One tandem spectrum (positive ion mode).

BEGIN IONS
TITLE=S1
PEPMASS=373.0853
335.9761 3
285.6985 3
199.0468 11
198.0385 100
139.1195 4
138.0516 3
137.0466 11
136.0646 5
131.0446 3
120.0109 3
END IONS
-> Formula candidates: C16H16F3N2O3S+ 0.11. Elutes at 25 s.

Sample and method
Species: Mus musculus
MS platform: maXis
Sample metadata: material: brain; treatment: saline, no Streptococcus
Dataset: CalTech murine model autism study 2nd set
